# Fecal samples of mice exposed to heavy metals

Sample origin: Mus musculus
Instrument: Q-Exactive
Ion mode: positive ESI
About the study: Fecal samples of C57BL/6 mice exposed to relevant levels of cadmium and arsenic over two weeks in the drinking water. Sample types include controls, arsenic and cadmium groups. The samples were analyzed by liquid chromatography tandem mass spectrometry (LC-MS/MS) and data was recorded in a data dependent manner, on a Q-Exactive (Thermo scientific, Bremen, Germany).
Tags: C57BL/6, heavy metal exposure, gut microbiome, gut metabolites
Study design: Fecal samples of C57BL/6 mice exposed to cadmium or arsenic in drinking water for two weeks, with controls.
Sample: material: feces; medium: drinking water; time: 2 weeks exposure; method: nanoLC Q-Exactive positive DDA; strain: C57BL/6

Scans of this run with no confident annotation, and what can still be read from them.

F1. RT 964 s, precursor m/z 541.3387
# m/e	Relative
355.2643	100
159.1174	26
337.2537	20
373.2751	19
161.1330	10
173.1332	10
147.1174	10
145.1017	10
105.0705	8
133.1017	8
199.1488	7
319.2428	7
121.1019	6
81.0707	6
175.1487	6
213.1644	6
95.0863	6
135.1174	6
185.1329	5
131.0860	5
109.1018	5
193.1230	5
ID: Ion C29H49O9+, likely [M+H]+ of C29H48O9; structure open. Much of the strong signal is not assigned to this ion.

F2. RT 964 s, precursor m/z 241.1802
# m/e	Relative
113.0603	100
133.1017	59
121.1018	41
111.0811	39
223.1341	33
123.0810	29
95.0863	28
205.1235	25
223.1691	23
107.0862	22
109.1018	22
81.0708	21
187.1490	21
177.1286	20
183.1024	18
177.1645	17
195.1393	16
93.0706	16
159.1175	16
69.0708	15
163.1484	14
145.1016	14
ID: Ion C14H25O3+, likely [M+H]+ of C14H24O3; structure open. Confidence 0.80.
Fragment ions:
69.0708 = C5H9+
81.0708 = C6H9+
93.0706 = C7H9+
95.0863 = C7H11+
107.0862 = C8H11+
109.1018 = C8H13+
111.0811 = C7H11O+
113.0603 = C6H9O2+
121.1018 = C9H13+
123.0810 = C8H11O+
145.1016 = C11H13+ loss of C3H12O3
159.1175 = C12H15+ loss of C2H10O3
163.1484 = C12H19+ loss of C2H6O3
177.1286 = C12H17O+ loss of C2H8O2
177.1645 = C13H21+ loss of CH2O2 + H2O
183.1024 = C10H15O3+ loss of C4H10
187.1490 = C14H19+ loss of 3 H2O
195.1393 = C12H19O2+ loss of C2H6O

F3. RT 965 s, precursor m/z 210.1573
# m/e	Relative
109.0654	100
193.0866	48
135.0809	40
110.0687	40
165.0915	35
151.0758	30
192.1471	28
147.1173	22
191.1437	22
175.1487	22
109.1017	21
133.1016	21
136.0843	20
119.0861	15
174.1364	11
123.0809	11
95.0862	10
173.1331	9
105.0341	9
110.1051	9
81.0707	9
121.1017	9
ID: Ion C13H21O2+, likely [M+H]+ of C13H20O2; structure open. The selected precursor is its M+1 isotope peak. Confidence 0.79.

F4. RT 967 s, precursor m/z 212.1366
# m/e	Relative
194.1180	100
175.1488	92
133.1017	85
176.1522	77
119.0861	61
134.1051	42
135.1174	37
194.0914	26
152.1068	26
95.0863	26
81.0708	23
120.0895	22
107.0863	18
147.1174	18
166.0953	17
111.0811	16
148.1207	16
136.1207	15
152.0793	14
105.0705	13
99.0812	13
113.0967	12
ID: Ion formula C12H19O3+; adduct and structure open. The selected precursor is its M+1 isotope peak.

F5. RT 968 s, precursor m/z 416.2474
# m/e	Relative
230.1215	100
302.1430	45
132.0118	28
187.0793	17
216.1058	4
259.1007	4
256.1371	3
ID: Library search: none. Tentative formulas, best first: C21H38NO5S+ (100% of fragment height). The first would be C21H37NO5S as [M+H]+. If C21H38NO5S+: main product ions: 302.1430 C14H24NO4S+, 259.1007 C12H19O4S+, 230.1215 C11H20NO2S+, 216.1058 C10H18NO2S+, 187.0793 C9H15O2S+, 132.0118 C4H6NO2S+.

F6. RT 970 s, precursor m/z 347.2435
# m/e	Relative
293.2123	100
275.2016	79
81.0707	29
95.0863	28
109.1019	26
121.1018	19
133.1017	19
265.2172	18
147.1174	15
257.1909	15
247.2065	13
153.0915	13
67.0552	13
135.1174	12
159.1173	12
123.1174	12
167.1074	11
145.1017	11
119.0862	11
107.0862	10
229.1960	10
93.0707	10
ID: Ion C18H35O6+, likely [M+H]+ of C18H34O6; structure open. Confidence 0.99.
Chance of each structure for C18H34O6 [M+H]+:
Phloionic acid, O=C(O)CCCCCCCC(O)C(O)CCCCCCCC(=O)O 0.30
something else 0.70
Fragment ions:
67.0552 = C5H7+
81.0707 = C6H9+
93.0707 = C7H9+
95.0863 = C7H11+
107.0862 = C8H11+
109.1019 = C8H13+
119.0862 = C9H11+
121.1018 = C9H13+
123.1174 = C9H15+
133.1017 = C10H13+
135.1174 = C10H15+
145.1017 = C11H13+
147.1174 = C11H15+
153.0915 = C9H13O2+
159.1173 = C12H15+
167.1074 = C10H15O2+
229.1960 = C17H25+
247.2065 = C17H27O+
257.1909 = C18H25O+ loss of H10O5
265.2172 = C17H29O2+ loss of CH6O4
275.2016 = C18H27O2+ loss of H8O4
293.2123 = C18H29O3+ loss of 3 H2O

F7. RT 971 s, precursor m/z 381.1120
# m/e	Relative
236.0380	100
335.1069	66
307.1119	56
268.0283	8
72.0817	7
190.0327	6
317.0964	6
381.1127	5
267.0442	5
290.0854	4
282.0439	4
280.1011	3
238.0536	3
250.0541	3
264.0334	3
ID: Ion C17H21N2O6S+, likely [M+H]+ of C17H20N2O6S; structure open. Class: Carboxylic acids and derivatives. Confidence 0.84.
Fragment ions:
72.0817 = C4H10N+
190.0327 = C10H8NOS+
236.0380 = C11H10NO3S+
267.0442 = C11H11N2O4S+
268.0283 = C11H10NO5S+
307.1119 = C15H19N2O3S+ loss of C2H2O3
317.0964 = C16H17N2O3S+ loss of CH2O2 + H2O
335.1069 = C16H19N2O4S+ loss of CH2O2
381.1127 = C17H21N2O6S+ precursor

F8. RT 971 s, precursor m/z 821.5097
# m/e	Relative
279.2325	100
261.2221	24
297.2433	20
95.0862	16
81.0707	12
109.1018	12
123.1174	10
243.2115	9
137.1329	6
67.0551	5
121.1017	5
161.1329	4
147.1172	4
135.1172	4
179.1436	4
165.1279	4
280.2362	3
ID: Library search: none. Formula: undetermined. Small ions: 137.1329 C10H17+, 123.1174 C9H15+, 109.1018 C8H13+, 95.0862 C7H11+, 81.0707 C6H9+.
